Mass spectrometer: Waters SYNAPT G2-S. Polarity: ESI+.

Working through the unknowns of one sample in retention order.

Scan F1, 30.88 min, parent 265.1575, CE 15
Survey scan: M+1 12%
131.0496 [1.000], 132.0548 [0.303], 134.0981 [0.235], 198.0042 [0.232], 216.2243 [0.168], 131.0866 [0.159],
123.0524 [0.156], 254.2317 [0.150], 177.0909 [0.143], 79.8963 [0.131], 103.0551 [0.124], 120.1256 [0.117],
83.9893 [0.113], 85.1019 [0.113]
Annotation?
Candidate ion formulas, none certain: C19H21O+, score 0.79. If C19H21O+: fragments: 131.0866 C10H11+, 131.0496 C9H7O+, 103.0551 C8H7+, 85.1019 C6H13+.

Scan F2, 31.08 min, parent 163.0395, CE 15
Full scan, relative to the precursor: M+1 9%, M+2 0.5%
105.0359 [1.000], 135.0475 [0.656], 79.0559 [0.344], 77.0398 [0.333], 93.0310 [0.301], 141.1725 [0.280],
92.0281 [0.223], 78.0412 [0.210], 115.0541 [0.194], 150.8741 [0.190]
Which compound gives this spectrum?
Ion formula probably C9H7O3+. Some main peaks are unassigned, so the spectrum may be mixed.

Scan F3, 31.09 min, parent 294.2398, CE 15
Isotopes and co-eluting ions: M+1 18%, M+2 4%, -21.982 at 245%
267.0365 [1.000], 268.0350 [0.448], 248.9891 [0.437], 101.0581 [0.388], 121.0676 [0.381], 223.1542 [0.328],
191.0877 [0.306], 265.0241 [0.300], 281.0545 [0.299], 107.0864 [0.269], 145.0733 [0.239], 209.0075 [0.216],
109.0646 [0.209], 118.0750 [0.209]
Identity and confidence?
Ion formula C16H33NNaO2+; adduct and structure open. Another ion of the same compound would help confirm this. Some main peaks are unassigned, so the spectrum may be mixed.

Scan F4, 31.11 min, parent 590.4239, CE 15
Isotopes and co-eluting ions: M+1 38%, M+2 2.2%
573.3969 [1.000] C31H57O9+ loss of NH3, 133.0872 [0.968], 291.2298 [0.867] C19H31O2+, 89.0591 [0.837], 590.4259 [0.827] C31H60NO9+ (precursor), 247.2066 [0.655] C17H27O+,
149.0989 [0.584], 574.4059 [0.578], 248.2059 [0.554], 580.0231 [0.554], 163.0765 [0.484] C10H11O2+, 119.0857 [0.474] C9H11+,
165.0922 [0.465] C10H13O2+, 402.1389 [0.393]
Annotation?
Ion formula probably C31H60NO9+. Confidence 0.76.

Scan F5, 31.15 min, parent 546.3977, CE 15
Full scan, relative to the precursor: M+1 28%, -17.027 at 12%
291.2316 [1.000] C19H31O2+, 529.3686 [0.732] C29H53O8+ loss of NH3, 121.0659 [0.673] C8H9O+, 247.2088 [0.445], 133.0868 [0.416], 530.3798 [0.377],
71.0846 [0.277] C5H11+, 247.2012 [0.256], 165.0898 [0.255] C10H13O2+, 147.0803 [0.252] C10H11O+, 291.2393 [0.235], 89.0591 [0.226],
248.2118 [0.208], 209.1132 [0.192]
Annotation?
Ion formula probably C29H56NO8+. Confidence 0.77.

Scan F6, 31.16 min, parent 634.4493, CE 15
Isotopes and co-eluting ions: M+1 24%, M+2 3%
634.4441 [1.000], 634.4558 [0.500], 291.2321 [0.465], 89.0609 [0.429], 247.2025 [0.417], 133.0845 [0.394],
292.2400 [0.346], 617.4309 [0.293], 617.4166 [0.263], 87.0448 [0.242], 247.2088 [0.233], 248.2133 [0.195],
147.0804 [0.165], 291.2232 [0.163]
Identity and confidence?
Losses from the precursor: NH3 to 617.4166. Low-mass fragments fit 89.0609 C4H9O2+, 87.0448 C4H7O2+. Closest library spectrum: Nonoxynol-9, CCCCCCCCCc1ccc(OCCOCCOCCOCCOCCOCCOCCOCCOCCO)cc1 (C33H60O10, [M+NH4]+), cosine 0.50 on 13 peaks; too weak to name it.

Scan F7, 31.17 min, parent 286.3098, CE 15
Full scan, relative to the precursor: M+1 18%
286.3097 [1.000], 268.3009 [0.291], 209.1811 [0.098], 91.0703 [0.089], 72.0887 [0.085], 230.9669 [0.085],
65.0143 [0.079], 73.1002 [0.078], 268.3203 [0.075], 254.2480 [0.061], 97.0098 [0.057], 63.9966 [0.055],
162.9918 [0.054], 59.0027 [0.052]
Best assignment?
Ion formula probably C18H40NO+.

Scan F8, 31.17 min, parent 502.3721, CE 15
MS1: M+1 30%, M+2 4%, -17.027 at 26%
136.0615 [1.000], 121.0669 [0.939], 359.2072 [0.677] C18H31O7+, 485.3414 [0.629] C27H49O7+ loss of NH3, 247.2038 [0.616] C17H27O+, 133.0869 [0.490],
165.0918 [0.425] C10H13O2+, 291.2298 [0.398], 300.8840 [0.389], 220.9175 [0.350], 248.2097 [0.281], 312.0520 [0.251],
209.1149 [0.222] C12H17O3+, 119.0892 [0.219]
Which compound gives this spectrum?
Ion formula probably C27H52NO7+. The call may need more than this one scan. Confidence 0.69.

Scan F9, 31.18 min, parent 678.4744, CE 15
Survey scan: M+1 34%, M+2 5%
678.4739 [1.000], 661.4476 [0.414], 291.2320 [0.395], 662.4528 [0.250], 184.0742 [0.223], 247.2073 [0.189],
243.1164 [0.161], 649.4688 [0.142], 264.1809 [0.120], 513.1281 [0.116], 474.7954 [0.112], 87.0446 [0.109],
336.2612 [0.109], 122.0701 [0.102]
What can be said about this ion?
Losses from the precursor: NH3 to 661.4476. Low-mass fragments fit 87.0446 C4H7O2+.

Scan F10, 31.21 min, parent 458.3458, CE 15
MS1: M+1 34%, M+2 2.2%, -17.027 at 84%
121.0660 [1.000] C8H9O+, 247.2038 [0.668] C17H27O+, 315.1795 [0.553] C16H27O6+, 133.0859 [0.458], 258.1017 [0.248], 103.0560 [0.217],
149.0945 [0.193] C10H13O+, 165.0920 [0.185] C10H13O2+, 177.1107 [0.181], 271.1511 [0.149] C14H23O5+, 291.2298 [0.146], 122.0678 [0.144],
366.3992 [0.139], 89.0594 [0.133]
Which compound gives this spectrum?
Ion formula probably C25H48NO6+. Confidence 0.56.
Candidates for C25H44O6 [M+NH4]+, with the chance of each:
CCCCCCCCCc1ccc(OCCOCCOCCOCCOCCO)cc1 20%
not listed 80%

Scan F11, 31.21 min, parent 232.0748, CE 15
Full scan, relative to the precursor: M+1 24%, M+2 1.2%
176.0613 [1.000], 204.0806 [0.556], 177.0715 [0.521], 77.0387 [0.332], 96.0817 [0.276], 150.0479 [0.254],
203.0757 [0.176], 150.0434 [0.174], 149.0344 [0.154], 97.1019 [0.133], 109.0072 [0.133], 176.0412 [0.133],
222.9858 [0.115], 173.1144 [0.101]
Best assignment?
Losses from the precursor: CO to 204.0806. Low-mass fragments fit 97.1019 C7H13+, 96.0817 C6H10N+.

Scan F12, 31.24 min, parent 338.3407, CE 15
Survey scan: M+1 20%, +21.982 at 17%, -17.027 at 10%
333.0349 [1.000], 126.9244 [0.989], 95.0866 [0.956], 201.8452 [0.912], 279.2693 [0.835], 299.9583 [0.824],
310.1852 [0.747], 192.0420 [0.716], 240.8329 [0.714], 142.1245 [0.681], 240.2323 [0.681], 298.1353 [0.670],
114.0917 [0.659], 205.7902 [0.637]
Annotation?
Ion formula probably C22H44NO+. The call may need more than this one scan. Some main peaks are unassigned, so the spectrum may be mixed.

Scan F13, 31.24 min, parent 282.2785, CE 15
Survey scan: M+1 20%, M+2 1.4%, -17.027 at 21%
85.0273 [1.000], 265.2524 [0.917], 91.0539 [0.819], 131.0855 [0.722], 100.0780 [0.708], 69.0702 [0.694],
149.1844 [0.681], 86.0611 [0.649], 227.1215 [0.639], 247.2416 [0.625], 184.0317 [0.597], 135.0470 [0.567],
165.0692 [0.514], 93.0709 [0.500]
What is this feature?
Losses from the precursor: NH3 to 265.2524, H2O + NH3 to 247.2416. Low-mass fragments fit 86.0611 C4H8NO+, 69.0702 C5H9+.

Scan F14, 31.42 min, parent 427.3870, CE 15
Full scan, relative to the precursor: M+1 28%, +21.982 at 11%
324.3256 [1.000] C21H42NO+, 325.3304 [0.289]
Annotation?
Likely formula C25H50N2O3 ([M+H]+, ion C25H51N2O3+). Confidence 0.71.
Candidates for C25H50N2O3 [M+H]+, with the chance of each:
carboxymethyl-dimethyl-[3-(octadecanoylamino)propyl]azanium, CCCCCCCCCCCCCCCCCC(=O)NCCC[N+](C)(C)CC(=O)[O-] 49%
CC(C)CCCCCCCCCCCCCCC(=O)NCCC[N+](C)(C)CC(=O)[O-] 4%
not listed 47%

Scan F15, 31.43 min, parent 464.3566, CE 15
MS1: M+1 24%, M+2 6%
171.1382 [1.000] C10H19O2+, 172.1416 [0.105]
Which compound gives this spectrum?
Likely Tetraethylene glycol di(2-ethylhexanoate), CCCCC(CC)C(=O)OCCOCCOCCOCCOC(=O)C(CC)CCCC (C24H46O7, [M+NH4]+). Confidence 0.75.
Candidates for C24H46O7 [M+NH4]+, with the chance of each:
Tetraethylene glycol di(2-ethylhexanoate), CCCCC(CC)C(=O)OCCOCCOCCOCCOC(=O)C(CC)CCCC 75%
not listed 25%

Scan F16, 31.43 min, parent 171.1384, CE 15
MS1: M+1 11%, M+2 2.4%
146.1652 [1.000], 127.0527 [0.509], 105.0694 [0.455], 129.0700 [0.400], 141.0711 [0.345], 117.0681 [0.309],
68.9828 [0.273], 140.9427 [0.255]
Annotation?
Ion formula C10H19O2+; adduct and structure open. May be an in-source fragment. Some main peaks are unassigned, so the spectrum may be mixed.

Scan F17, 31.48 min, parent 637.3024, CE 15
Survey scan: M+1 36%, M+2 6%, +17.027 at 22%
581.2401 [1.000] C29H43O8P2+ loss of C4H8, 337.0230 [0.515], 525.1773 [0.484] C25H35O8P2+, 637.3014 [0.420] C33H51O8P2+ (precursor), 582.2431 [0.316], 393.0846 [0.199] C15H23O8P2+,
526.1786 [0.173], 469.1151 [0.137] C21H27O8P2+, 583.2459 [0.082], 147.1166 [0.080] C11H15+, 338.0259 [0.045]
Identity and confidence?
Ion formula probably C33H51O8P2+. Confidence 0.58.

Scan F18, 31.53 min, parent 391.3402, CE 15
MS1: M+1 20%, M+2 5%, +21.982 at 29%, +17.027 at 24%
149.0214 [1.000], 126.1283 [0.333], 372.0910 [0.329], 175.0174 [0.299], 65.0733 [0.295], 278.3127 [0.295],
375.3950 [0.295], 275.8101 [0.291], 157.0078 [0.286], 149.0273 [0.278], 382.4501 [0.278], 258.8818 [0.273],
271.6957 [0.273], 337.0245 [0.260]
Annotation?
Low-mass fragments fit 126.1283 C8H16N+.

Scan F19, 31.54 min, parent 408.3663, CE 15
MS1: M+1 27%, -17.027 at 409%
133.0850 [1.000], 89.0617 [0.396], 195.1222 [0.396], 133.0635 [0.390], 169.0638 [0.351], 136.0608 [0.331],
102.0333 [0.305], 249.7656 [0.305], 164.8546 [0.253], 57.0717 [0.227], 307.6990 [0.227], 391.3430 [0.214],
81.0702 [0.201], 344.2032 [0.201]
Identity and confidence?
Ion formula probably C22H50NO5+. The call may need more than this one scan.

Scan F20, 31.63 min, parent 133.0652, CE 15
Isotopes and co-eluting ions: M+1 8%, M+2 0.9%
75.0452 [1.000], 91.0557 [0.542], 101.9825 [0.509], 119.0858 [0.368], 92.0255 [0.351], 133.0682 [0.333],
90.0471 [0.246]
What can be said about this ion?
Ion formula C9H9O+; adduct and structure open. May be an in-source fragment. Some main peaks are unassigned, so the spectrum may be mixed.

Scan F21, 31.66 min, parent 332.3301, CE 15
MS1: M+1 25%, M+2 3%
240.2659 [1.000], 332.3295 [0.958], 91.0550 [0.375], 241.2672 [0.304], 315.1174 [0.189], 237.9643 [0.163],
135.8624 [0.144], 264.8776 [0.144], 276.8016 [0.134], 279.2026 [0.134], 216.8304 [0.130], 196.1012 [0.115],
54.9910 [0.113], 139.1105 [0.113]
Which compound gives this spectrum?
[M]+ of C23H42N; a weak lead is Benzyl-dimethyl-tetradecylammonium, CCCCCCCCCCCCCC[N+](C)(C)Cc1ccccc1 or something close to it.

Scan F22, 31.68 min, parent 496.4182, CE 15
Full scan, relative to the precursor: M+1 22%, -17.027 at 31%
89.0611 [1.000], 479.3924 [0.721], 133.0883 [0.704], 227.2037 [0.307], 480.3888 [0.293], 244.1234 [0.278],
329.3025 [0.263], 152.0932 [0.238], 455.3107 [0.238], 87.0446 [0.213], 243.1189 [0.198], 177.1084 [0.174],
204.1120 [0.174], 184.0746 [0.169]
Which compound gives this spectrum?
Ion formula probably C26H58NO7+. The call may need more than this one scan.

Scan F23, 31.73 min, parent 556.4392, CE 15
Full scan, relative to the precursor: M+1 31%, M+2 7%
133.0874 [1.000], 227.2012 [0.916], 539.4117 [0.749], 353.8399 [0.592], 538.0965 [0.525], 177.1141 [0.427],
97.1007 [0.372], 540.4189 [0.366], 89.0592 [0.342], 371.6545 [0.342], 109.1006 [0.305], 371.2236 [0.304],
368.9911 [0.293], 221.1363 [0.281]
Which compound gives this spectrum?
Ion formula probably C28H62NO9+.

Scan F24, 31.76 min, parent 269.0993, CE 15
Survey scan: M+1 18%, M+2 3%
241.0678 [1.000] C15H13OS+ loss of C2H4, 269.0989 [0.776] C17H17OS+ (precursor), 213.0368 [0.680] C13H9OS+ loss of C4H8, 184.0346 [0.660], 225.0367 [0.489] C14H9OS+ loss of C3H8, 197.0417 [0.487] C13H9S+ loss of C4H8O,
214.0379 [0.241], 226.0439 [0.235], 165.0707 [0.191], 242.0715 [0.173], 224.0289 [0.171], 211.0571 [0.148] C14H11S+ loss of C3H6O,
240.0555 [0.143], 193.0644 [0.114] C14H9O+ loss of C3H8S
What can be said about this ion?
Ion formula probably C17H17OS+. The call may need more than this one scan. Confidence 0.73.
Candidates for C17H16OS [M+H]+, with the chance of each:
2,4-Diethyl-thioxanthen-9-one, CCc1cc(CC)c2sc3ccccc3c(=O)c2c1 48%
not listed 52%

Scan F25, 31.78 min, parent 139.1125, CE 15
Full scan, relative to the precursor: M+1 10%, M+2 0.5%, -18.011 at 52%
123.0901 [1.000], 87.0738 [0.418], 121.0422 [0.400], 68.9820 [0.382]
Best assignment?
Ion formula C9H15O+; adduct and structure open. May be an in-source fragment. Some main peaks are unassigned, so the spectrum may be mixed.

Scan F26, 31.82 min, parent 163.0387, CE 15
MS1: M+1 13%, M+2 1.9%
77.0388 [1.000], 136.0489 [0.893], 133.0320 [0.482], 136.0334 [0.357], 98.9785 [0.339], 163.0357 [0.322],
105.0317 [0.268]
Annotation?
Ion formula probably C9H7O3+.

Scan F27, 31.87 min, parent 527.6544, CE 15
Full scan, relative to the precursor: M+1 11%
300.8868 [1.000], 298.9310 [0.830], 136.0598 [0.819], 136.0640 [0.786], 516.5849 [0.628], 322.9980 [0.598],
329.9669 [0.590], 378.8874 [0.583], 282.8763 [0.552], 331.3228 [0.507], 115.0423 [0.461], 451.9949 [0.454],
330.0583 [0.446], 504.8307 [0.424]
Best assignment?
Reads as multiply charged ion. Another ion of the same compound would help confirm this. Confidence 0.90.

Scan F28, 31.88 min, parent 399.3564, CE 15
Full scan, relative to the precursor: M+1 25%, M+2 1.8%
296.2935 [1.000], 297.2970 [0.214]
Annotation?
Candidate ion formulas, none certain: C23H47N2O3+, score 0.18.
